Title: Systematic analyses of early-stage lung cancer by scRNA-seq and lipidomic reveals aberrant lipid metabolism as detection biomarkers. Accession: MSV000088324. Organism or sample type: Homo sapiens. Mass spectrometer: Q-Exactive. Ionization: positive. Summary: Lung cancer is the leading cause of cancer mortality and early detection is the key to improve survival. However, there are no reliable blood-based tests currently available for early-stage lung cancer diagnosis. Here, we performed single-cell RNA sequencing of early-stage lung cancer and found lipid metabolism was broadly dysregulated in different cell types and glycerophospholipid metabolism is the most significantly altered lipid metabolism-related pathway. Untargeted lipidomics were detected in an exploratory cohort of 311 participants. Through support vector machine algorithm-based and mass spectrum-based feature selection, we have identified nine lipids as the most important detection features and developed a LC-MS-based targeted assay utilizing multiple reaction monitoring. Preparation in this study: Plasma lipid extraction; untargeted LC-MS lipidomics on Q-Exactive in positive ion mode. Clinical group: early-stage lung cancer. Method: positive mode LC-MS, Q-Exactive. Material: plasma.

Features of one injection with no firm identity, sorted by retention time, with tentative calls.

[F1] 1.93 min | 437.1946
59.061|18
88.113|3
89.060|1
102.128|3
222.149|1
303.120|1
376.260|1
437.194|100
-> Small ions: 102.128 C6H16N+, 88.113 C5H14N+, 59.061 C2H7N2+.

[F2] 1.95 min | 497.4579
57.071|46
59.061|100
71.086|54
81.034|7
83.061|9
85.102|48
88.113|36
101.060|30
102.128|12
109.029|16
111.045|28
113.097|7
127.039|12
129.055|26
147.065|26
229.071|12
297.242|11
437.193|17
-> The ion is C31H61O4+. Likely class: Fatty Acyls. A better scan would help confirm this.
Assigned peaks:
- 297.242: C18H33O3+
- 147.065: C6H11O4+
- 129.055: C6H9O3+
- 127.039: C6H7O3+
- 113.097: C7H13O+
- 111.045: C6H7O2+
- 109.029: C6H5O2+
- 101.060: C5H9O2+
- 85.102: C6H13+
- 81.034: C5H5O+
- 71.086: C5H11+
- 57.071: C4H9+

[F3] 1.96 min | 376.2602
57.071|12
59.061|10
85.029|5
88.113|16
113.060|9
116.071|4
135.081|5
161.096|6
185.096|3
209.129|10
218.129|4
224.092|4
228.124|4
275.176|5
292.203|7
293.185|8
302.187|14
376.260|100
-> Tentatively CC(C)(C)C(=O)Nc1cc(NC(=O)C(C)(C)C)cc(NC(=O)C(C)(C)C)c1 (C21H33N3O3, [M+H]+). Likely class: Benzene and substituted derivatives.
Structure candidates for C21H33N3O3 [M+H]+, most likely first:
- CC(C)(C)C(=O)Nc1cc(NC(=O)C(C)(C)C)cc(NC(=O)C(C)(C)C)c1, p=0.60
- CC(C)(C)C(=O)Nc1cccc(NC(=O)C(C)(C)C)c1NC(=O)C(C)(C)C, p=0.04
- N-[3,5-bis(2-methylbutanoylamino)phenyl]-2-methylbutanamide, CCC(C)C(=O)Nc1cc(NC(=O)C(C)CC)cc(NC(=O)C(C)CC)c1, p=0.04
- CC(C)CC(=O)Nc1cc(NC(=O)C(C)(C)C)cc(NC(=O)C(C)(C)C)c1, p=0.03
- something else, p=0.29
Assigned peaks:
- 376.260: precursor
- 302.187: C17H24N3O2+ (C4H10O lost)
- 293.185: C16H25N2O3+ (C5H9N lost)
- 292.203: C16H26N3O2+ (C5H8O lost)
- 275.176: C16H23N2O2+
- 218.129: C12H16N3O+
- 209.129: C11H17N2O2+
- 161.096: C11H13O+
- 135.081: C9H11O+
- 116.071: C5H10NO2+
- 113.060: C6H9O2+
- 88.113: C5H14N+
- 85.029: C4H5O2+
- 59.061: C2H7N2+
- 57.071: C4H9+

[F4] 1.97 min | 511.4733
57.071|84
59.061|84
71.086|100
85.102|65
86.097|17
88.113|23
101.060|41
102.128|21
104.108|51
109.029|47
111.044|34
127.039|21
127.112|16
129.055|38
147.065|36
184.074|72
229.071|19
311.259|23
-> Small ions: 104.108 C5H14NO+, 102.128 C6H16N+, 88.113 C5H14N+, 86.097 C5H12N+, 85.102 C6H13+, 71.086 C5H11+, 59.061 C2H7N2+, 57.071 C4H9+.

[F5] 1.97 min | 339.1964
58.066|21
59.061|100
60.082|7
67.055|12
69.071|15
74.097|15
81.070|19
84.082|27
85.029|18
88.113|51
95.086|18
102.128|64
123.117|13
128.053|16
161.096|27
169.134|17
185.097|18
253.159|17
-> Small ions: 123.117 C9H15+, 102.128 C6H16N+, 95.086 C7H11+, 88.113 C5H14N+, 85.029 C4H5O2+, 84.082 C5H10N+, 81.070 C6H9+, 74.097 C4H12N+, 69.071 C5H9+, 67.055 C5H7+, 60.082 C3H10N+, 59.061 C2H7N2+, 58.066 C3H8N+.

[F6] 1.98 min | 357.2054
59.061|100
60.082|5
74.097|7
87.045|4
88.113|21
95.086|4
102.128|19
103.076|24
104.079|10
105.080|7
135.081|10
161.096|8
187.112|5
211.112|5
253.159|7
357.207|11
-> Ion formula probably C22H29O4+. A better scan would help confirm this. Much of the strong signal is not assigned to this ion.

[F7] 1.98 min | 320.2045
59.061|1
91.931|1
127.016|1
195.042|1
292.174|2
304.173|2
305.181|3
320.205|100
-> Mass differences fit C2H4 to 292.174. Small ions: 59.061 C2H7N2+. Formula candidates: C19H30NOS+ (score 0.34, explains 57%).

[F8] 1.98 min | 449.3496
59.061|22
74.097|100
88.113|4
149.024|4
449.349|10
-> Small ions: 74.097 C4H12N+, 59.061 C2H7N2+. Formula candidates: C25H45N4O3+ (score 0.40, explains 89%).
